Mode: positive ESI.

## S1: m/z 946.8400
601.5169 16 C39H69O4+
603.5335 19 C39H71O4+
629.5494 43 C41H73O4+
631.5625 14 C41H75O4+
657.5812 3 C43H77O4+
893.7980 5 C59H105O5+ (loss of 2 H2O + NH3)
911.8064 79 C59H107O6+ (loss of H2O + NH3)
929.8184 9 C59H109O7+ (loss of NH3)
946.8373 100 C59H112NO7+ precursor
Best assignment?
Tentative composition C59H112NO7+. Retention 583 s.

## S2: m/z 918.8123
339.2884 5 C21H39O3+
477.3926 8 C30H53O4+
493.3880 9 C30H53O5+
573.4875 22 C37H65O4+
577.5177 10 C37H69O4+
591.4985 9 C37H67O5+
601.5182 33 C39H69O4+
603.5326 70 C39H71O4+
605.5443 4
617.5117 4 C39H69O5+
619.5280 100 C39H71O5+
621.4823 6
631.5654 6 C41H75O4+
647.5012 5
883.7769 18 C57H103O6+ (loss of H2O + NH3)
901.7822 32 C57H105O7+ (loss of NH3)
Best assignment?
Tentative composition C57H108NO7+. Retention 592 s.

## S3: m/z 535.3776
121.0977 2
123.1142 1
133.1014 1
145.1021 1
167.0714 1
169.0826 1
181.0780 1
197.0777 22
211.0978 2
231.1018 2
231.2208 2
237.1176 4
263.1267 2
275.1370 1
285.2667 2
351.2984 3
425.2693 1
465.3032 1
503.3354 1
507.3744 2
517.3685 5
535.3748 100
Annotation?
Precursor loses H2O to 517.3685. By mass alone: 133.1014 C10H13+. Retention 600 s.

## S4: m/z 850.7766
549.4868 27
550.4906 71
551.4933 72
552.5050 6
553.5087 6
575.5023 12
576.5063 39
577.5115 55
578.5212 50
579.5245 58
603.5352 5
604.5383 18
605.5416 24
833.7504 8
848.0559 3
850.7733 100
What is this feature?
Ion formula C53H102NO6+; adduct and structure open. What was isolated is the M+2 isotope of that ion. Retention 623 s.

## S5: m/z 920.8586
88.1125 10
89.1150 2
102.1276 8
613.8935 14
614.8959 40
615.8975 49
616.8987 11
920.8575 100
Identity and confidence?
By mass alone: 102.1276 C6H16N+, 88.1125 C5H14N+. Retention 624 s.

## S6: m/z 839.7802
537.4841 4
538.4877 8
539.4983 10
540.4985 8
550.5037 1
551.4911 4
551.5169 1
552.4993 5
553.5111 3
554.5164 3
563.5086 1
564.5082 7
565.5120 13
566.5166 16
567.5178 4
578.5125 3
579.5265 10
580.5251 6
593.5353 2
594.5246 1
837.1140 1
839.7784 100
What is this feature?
Tentative composition C51H103N2O6+. Another ion of the same compound would help confirm this. Retention 629 s.

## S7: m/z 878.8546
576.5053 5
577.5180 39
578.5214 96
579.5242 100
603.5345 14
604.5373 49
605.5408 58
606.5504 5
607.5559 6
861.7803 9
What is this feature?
Tentative composition C56H112NO5+. Retention 636 s.

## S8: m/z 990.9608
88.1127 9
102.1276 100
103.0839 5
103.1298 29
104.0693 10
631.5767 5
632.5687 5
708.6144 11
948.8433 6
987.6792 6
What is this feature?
By mass alone: 102.1276 C6H16N+, 88.1127 C5H14N+. Retention 650 s.

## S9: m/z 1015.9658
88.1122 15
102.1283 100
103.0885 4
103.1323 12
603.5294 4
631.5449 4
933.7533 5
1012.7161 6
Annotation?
By mass alone: 102.1283 C6H16N+, 88.1122 C5H14N+. Retention 653 s.

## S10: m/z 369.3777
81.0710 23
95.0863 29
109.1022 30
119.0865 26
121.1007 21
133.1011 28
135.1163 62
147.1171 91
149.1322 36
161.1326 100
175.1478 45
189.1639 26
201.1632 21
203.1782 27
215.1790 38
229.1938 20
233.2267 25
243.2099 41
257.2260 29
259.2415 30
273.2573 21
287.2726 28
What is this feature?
By mass alone: 161.1326 C12H17+, 149.1322 C11H17+, 147.1171 C11H15+, 135.1163 C10H15+, 133.1011 C10H13+, 121.1007 C9H13+, 95.0863 C7H11+. Retention 679 s.

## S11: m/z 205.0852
121.0288 5 C7H5O2+ (loss of C5H8O)
122.9411 4
149.0222 100 C8H5O3+ (loss of C4H8)
163.9665 11
Best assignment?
Likely Monobutyl phthalate, CCCCOC(=O)c1ccccc1C(=O)O or a close isomer (C12H14O4, [M+H-H2O]+). Retention 687 s.
Possible structures for C12H14O4 [M+H-H2O]+ (probability): Monobutyl phthalate, CCCCOC(=O)c1ccccc1C(=O)O 0.40; something else 0.60

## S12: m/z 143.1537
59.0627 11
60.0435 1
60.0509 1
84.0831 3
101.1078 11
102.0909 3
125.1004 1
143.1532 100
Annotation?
Likely formula C8H18N2 ([M+H]+, ion C8H19N2+). Retention 695 s.

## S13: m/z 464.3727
74.0967 49 C4H12N+
88.1135 2
343.0132 12
464.3730 100 C28H50NO4+ precursor
Annotation?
Tentative composition C28H50NO4+. Retention 695 s.

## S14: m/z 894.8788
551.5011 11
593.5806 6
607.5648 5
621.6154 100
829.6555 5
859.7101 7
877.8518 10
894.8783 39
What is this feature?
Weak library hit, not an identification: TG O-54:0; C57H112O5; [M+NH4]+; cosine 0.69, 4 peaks. Retention 706 s.

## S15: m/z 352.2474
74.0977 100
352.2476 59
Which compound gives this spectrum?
Ion formula C20H34NO4+; adduct and structure open. This scan alone may not settle the call. Retention 725 s.

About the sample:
Species: Homo sapiens
Study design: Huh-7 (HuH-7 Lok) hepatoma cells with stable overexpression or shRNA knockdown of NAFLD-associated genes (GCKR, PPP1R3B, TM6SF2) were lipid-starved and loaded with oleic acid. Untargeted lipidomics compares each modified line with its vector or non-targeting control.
Treatment: oleic acid 200 uM
Method: positive mode QTOF lipidomics
Material: cultured hepatoma cells
Time: 24 h
Genotype: PPP1R3B knockdown (shRNA 2640)
Strain: HuH-7 Lok
Medium: delipidated serum DMEM
Data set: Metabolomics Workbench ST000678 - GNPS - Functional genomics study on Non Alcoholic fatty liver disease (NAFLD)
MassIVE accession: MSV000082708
